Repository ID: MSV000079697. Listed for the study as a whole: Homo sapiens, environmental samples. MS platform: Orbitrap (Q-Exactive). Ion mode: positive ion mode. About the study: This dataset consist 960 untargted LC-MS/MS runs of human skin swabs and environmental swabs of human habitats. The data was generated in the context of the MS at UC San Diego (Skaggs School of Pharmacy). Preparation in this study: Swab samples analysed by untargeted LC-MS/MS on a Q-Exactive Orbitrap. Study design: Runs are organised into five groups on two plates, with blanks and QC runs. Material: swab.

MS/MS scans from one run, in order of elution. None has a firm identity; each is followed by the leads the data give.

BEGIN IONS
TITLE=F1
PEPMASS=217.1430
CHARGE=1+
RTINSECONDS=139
79.0548 312 C6H7+
81.0706 180 C6H9+
83.0860 324 C6H11+
97.1016 874 C7H13+
107.0858 363 C8H11+
125.0962 531 C8H13O+
131.0858 155 C10H11+
141.0713 83
143.1084 72
159.0802 208
169.0670 72
174.0673 195
175.0780 92
183.1036 71
189.0909 532
194.9435 166
201.0937 218
217.1430 999 C11H21O4+ (precursor)
END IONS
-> Ion C11H21O4+, likely [M+H]+ of C11H20O4; structure open. Estimated probability 0.81.

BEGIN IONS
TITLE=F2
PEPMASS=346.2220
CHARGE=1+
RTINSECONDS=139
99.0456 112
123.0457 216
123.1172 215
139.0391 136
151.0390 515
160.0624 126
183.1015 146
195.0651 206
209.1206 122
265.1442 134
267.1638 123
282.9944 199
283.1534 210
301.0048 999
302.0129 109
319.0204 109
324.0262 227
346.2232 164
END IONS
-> Best ion formula, uncertain: C17H32NO6+. A better scan would help confirm this. Some main peaks are unassigned, so the spectrum may be mixed.

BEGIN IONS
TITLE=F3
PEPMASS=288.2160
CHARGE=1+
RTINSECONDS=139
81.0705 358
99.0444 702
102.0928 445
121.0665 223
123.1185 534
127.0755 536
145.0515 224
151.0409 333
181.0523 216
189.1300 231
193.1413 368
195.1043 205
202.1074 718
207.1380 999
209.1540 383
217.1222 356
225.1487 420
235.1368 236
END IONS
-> The ion is C15H30NO4+. A better scan would help confirm this.

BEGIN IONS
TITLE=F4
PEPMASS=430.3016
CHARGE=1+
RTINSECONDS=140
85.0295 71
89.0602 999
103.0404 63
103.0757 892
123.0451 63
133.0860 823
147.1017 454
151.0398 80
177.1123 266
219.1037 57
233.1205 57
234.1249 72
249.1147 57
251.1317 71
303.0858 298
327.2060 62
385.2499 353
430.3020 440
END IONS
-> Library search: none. No formula scored well. Low-mass fragments fit 147.1017 C7H15O3+, 133.0860 C6H13O3+, 103.0757 C5H11O2+, 89.0602 C4H9O2+. Often a marker: 133.0860 (polyethylene glycol unit), 89.0602 (polyethylene glycol unit); isomers are possible.

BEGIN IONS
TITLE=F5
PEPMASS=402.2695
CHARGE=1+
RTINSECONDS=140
87.0445 37
89.0602 740 C4H9O2+
90.0635 37
103.0757 999 C5H11O2+ (*CCOCCOC)
104.0790 61
133.0859 562 C6H13O3+
134.0894 40
147.1015 377 C7H15O3+ (*CCOCCOCCOC)
148.1048 34
167.0700 23
177.1120 165 C8H17O4+
191.1277 21
221.1378 25
331.1134 30
385.2430 263 C17H37O9+
386.2461 66
402.2692 24 C17H40NO9+ (precursor)
END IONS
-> Likely COCCOCCOCCOCCOCCOCCOCCOCCO (C17H36O9, [M+NH4]+). Class: Organooxygen compounds. Estimated probability 0.77.
Ranked candidates for C17H36O9 [M+NH4]+: 0.77 COCCOCCOCCOCCOCCOCCOCCOCCO; 0.23 something else

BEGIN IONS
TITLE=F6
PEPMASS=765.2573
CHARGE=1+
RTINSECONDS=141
185.0433 21 C6H10NaO5+
243.2919 16
249.1141 33
259.2129 15
394.2417 18
440.1499 26
441.1573 23
530.5571 18
591.1822 23
603.2045 219 C28H36NaO13+
604.2211 76
765.2572 999 C34H46NaO18+ (precursor)
END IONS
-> [M+Na]+ of C34H46O18; a weak lead is Eleutheroside E, COc1cc(C2OCC3C(c4cc(OC)c(OC5OC(CO)C(O)C(O)C5O)c(OC)c4)OCC23)cc(OC)c1OC1OC(CO)C(O)C(O)C1O or something close to it. Class: Lignan glycosides. Estimated probability 0.61.
Ranked candidates for C34H46O18 [M+Na]+: 0.61 Eleutheroside E, COc1cc(C2OCC3C(c4cc(OC)c(OC5OC(CO)C(O)C(O)C5O)c(OC)c4)OCC23)cc(OC)c1OC1OC(CO)C(O)C(O)C1O; 0.07 COc1cc(C2OCC3C(c4cc(OC)c(OC5OC(CO)C(O)C(O)C5O)c(OC)c4)OCC23)cc(CO)c1OC1OC(CO)C(O)C(O)C1O; 0.05 COc1cc(C2OCC3C(c4cc(OC)c(OC5OC(OC)C(O)C(O)C5O)c(OC)c4)OCC23)cc(OC)c1OC1OC(CO)C(O)C(O)C1O; 0.27 something else

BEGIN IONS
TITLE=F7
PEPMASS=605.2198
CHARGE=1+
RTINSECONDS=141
189.0550 8 C11H9O3+
397.1259 23 C20H22NaO7+
398.1365 8
443.1735 5
444.1830 7
445.1824 19 C22H30NaO8+
590.1990 13 C27H35NaO13+•
605.2201 999 C28H38NaO13+ (precursor)
END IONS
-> Likely Lyoniresinol 9'-glucoside, COc1cc(C2c3c(cc(OC)c(O)c3OC)CC(CO)C2COC2OC(CO)C(O)C(O)C2O)cc(OC)c1O or a close isomer (C28H38O13, [M+Na]+). Class: Lignan glycosides. Estimated probability 0.78.
Ranked candidates for C28H38O13 [M+Na]+: 0.78 Lyoniresinol 9'-glucoside, COc1cc(C2c3c(cc(OC)c(O)c3OC)CC(CO)C2COC2OC(CO)C(O)C(O)C2O)cc(OC)c1O; 0.08 Lyoniresinol 9-glucoside, COc1cc(C2c3c(cc(OC)c(O)c3OC)CC(COC3OC(CO)C(O)C(O)C3O)C2CO)cc(OC)c1O; 0.14 something else

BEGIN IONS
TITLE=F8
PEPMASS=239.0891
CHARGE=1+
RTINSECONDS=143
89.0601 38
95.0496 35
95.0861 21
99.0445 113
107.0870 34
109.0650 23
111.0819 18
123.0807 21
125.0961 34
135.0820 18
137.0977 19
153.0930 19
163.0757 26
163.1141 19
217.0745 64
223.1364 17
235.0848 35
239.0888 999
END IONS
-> The ion is C10H16NaO5+. Another ion of the same compound would help confirm this.

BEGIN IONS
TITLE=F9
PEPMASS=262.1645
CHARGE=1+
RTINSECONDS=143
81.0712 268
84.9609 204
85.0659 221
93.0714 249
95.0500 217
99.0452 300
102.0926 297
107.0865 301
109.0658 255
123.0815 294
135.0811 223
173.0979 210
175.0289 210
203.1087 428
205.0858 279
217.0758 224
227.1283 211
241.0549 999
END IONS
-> Best ion formula, uncertain: C12H24NO5+.

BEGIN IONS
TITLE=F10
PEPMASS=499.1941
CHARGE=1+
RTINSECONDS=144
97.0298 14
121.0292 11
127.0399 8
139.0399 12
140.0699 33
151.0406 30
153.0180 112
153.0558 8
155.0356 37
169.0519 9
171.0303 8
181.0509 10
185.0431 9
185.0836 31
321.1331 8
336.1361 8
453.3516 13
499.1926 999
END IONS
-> The ion is C25H32NaO9+. A better scan would help confirm this.

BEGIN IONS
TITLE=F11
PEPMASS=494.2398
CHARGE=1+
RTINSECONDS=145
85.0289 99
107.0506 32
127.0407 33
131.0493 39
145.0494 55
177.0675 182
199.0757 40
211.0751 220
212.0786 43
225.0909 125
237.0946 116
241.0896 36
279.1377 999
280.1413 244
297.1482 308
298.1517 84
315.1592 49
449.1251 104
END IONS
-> Ion C25H36NO9+, likely [M+NH4]+ of C25H32O9; structure open. Some main peaks are unassigned, so the spectrum may be mixed.

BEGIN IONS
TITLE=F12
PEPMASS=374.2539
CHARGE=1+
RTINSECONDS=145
81.0712 49
84.0822 46
99.0455 97
102.0917 836 C5H12NO+
103.0962 41
123.1170 160 C9H15+
129.0562 38
137.0612 23
146.1174 344 C7H16NO2+
151.0771 41
165.0932 42
173.0807 271 C8H13O4+
209.1203 57
274.1644 70 C13H24NO5+
275.1640 107 C17H23O3+
293.1791 48
311.1903 55
374.2534 999 C19H36NO6+ (precursor)
END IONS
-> Ion C19H36NO6+, likely [M+H]+ of C19H35NO6; structure open. Estimated probability 0.82.
Ranked candidates for C19H35NO6 [M+H]+: 0.09 CCOC(=O)CCC(=O)OCCOCCN1C(C)(C)CC(O)CC1(C)C (in silico); 0.04 CCOC(=O)CCC(=O)OC(C)C1C(O)CC(C)(C)N(CCO)C1(C)C; 0.87 something else

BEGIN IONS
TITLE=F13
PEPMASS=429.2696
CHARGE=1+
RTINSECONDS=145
87.0446 123 C4H7O2+
89.0602 999 C4H9O2+
90.0645 60
103.0406 114
103.0757 975 C5H11O2+ (*CCOCCOC)
104.0801 65
117.0561 77
117.0924 29
123.0453 25
133.0860 517 C6H13O3+
134.0903 36
147.1014 245 C7H15O3+ (*CCOCCOCCOC)
177.1145 103
181.1255 20
END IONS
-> Likely nonaethylene glycol monomethyl ether, COCCOCCOCCOCCOCCOCCOCCOCCOCCO (C19H40O10, [M+H]+). Class: Organooxygen compounds. Estimated probability 0.76.
Ranked candidates for C19H40O10 [M+H]+: 0.76 nonaethylene glycol monomethyl ether, COCCOCCOCCOCCOCCOCCOCCOCCOCCO; 0.24 something else

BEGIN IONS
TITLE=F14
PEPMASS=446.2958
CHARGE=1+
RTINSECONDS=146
87.0446 51 C4H7O2+
89.0602 804 C4H9O2+
90.0635 43
103.0757 999 C5H11O2+ (*CCOCCOC)
104.0789 61
117.0911 21
131.0700 21
133.0859 587 C6H13O3+
134.0892 50
147.1014 416 C7H15O3+ (*CCOCCOCCOC)
148.1047 35
177.1120 177 C8H17O4+
191.1276 26
221.1378 36
385.2432 20
429.2689 185 C19H41O10+
430.2731 45
446.2953 46 C19H44NO10+ (precursor)
END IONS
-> Likely nonaethylene glycol monomethyl ether, COCCOCCOCCOCCOCCOCCOCCOCCOCCO (C19H40O10, [M+NH4]+). Class: Organooxygen compounds. Estimated probability 0.73.
Ranked candidates for C19H40O10 [M+NH4]+: 0.73 nonaethylene glycol monomethyl ether, COCCOCCOCCOCCOCCOCCOCCOCCOCCO; 0.27 something else

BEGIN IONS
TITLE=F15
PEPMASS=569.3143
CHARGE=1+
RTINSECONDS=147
181.0519 6
189.0910 21 C12H13O2+
201.0920 9
205.0503 28 C11H9O4+
219.1014 244 C13H15O3+
220.1049 34
249.1116 114 C14H17O4+
250.1193 10
569.3138 999 C24H50NaO13+ (precursor)
END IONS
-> Likely dodecaethylene glycol, OCCOCCOCCOCCOCCOCCOCCOCCOCCOCCOCCOCCO (C24H50O13, [M+Na]+). Class: Organooxygen compounds. Another ion of the same compound would help confirm this. Estimated probability 0.78.

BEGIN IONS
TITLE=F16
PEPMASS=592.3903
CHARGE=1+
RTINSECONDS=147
87.0445 196 C4H7O2+
89.0602 999 C4H9O2+
90.0640 38
103.0401 44 C4H7O3+
131.0716 25
133.0860 936 C6H13O3+
134.0906 35
137.0614 110
165.0559 41 C9H9O3+
167.0714 31
177.1120 299 C8H17O4+
178.1163 20
197.0809 179 C10H13O4+
279.1810 22
323.1496 28
547.3312 153 C24H51O13+
END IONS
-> Ion C26H58NO13+, likely [M+NH4]+ of C26H54O13; structure open. Class: Organooxygen compounds. Estimated probability 0.76.
Ranked candidates for C26H54O13 [M+NH4]+: 0.43 CCOCCOCCOCCOCCOCCOCCOCCOCCOCCOCCOCCOCCO; 0.05 OCCOCCOCCOCCOCCOCCCCOCCOCCOCCOCCOCCOCCO; 0.52 something else

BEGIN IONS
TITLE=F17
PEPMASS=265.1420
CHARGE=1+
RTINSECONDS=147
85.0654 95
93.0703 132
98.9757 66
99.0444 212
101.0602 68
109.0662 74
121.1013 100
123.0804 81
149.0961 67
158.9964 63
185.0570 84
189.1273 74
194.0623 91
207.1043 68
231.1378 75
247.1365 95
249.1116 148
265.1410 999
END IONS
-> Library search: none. No formula scored well. Low-mass fragments fit 121.1013 C9H13+, 101.0602 C5H9O2+, 99.0444 C5H7O2+, 93.0703 C7H9+, 85.0654 C5H9O+.

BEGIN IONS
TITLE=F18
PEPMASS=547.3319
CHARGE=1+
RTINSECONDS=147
87.0446 133 C4H7O2+
89.0602 999 C4H9O2+ (*CCOCCO)
90.0643 49
103.0393 160 C4H7O3+
107.0713 22
131.0719 52
133.0858 559 C6H13O3+ (*CCOCCOCCO)
134.0903 36
147.0668 22
175.0981 20
177.1123 134 C8H17O4+ (*CCOCCOCCOCCO)
181.0516 25
END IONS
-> Likely dodecaethylene glycol, OCCOCCOCCOCCOCCOCCOCCOCCOCCOCCOCCOCCO (C24H50O13, [M+H]+). Class: Organooxygen compounds. Estimated probability 0.82.
Ranked candidates for C24H50O13 [M+H]+: 0.82 dodecaethylene glycol, OCCOCCOCCOCCOCCOCCOCCOCCOCCOCCOCCOCCO; 0.18 something else

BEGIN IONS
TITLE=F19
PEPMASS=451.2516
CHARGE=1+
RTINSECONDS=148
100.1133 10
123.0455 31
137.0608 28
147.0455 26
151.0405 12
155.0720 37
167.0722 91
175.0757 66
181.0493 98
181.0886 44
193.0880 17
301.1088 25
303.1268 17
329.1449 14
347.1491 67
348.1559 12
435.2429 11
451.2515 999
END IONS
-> Best ion formula, uncertain: C19H40NaO10+. A better scan would help confirm this.

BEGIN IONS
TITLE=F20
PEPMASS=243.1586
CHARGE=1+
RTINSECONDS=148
81.0704 228 C6H9+
85.0653 274 C5H9O+
97.1016 212 C7H13+
99.0444 361 C5H7O2+
101.0600 334 C5H9O2+
102.0917 223
107.0858 515 C8H11+
109.0652 193 C7H9O+
119.0856 202 C9H11+
123.0806 231 C8H11O+
125.0962 613 C8H13O+
143.1066 514 C8H15O2+
161.0961 256 C11H13O+
179.1066 360 C11H15O2+
183.1014 409 C10H15O3+
207.1014 999
207.1412 200
208.1047 167
END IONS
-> Ion C13H23O4+, likely [M+H]+ of C13H22O4; structure open. Estimated probability 0.90.

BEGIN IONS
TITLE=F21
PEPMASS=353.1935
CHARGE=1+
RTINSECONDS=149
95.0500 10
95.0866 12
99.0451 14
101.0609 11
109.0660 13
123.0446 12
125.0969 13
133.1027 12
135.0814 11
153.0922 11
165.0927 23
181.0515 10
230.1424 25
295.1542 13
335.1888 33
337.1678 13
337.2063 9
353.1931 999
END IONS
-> Best ion formula, uncertain: C17H30NaO6+. Another ion of the same compound would help confirm this.

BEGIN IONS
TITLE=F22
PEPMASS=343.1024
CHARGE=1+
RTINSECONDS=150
81.0341 54 C5H5O+
81.0705 32
85.0290 41 C4H5O2+
90.0919 26
97.0288 39
99.0445 30
109.0287 36
123.0440 40
123.1170 86 C9H15+
130.1227 287
140.0467 51
155.0703 55 C8H11O3+
171.0652 30
181.0494 999 C9H9O4+
182.0529 120
193.0499 23
199.0596 35
325.0911 66 C15H17O8+
END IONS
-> [M+H-H2O]+ of C15H20O10; a weak lead is COc1cc(C(=O)OCC2OC(O)C(O)C(O)C2O)cc(OC)c1O or something close to it. Estimated probability 0.51.
Ranked candidates for C15H20O10 [M+H-H2O]+: 0.38 COc1cc(C(=O)OCC2OC(O)C(O)C(O)C2O)cc(OC)c1O; 0.06 Benzoic acid + 1O, 2MeO, O-Hex, COc1cc(C(=O)OC2OC(CO)C(O)C(O)C2O)cc(OC)c1O; 0.56 something else

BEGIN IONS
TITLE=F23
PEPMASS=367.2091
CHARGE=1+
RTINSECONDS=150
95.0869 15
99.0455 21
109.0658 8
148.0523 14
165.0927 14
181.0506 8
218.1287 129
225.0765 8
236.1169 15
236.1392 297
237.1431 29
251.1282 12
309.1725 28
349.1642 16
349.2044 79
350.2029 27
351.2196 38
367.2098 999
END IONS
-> Best ion formula, uncertain: C18H32NaO6+. A better scan would help confirm this. Estimated probability 0.75.

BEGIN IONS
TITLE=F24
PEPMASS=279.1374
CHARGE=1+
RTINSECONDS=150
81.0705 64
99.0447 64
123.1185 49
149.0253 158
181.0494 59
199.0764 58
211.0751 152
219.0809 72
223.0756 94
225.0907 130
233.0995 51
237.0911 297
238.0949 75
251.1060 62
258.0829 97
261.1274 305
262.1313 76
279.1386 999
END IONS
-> Ion C19H19O2+, likely [M+H]+ of C19H18O2; structure open.

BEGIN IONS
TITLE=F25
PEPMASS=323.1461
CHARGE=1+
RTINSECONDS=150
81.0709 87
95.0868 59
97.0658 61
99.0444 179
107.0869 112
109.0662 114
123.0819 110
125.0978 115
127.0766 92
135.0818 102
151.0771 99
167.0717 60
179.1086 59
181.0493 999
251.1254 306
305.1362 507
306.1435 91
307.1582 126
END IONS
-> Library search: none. No formula scored well. Precursor loses H2O to 305.1362. Low-mass fragments fit 99.0444 C5H7O2+.
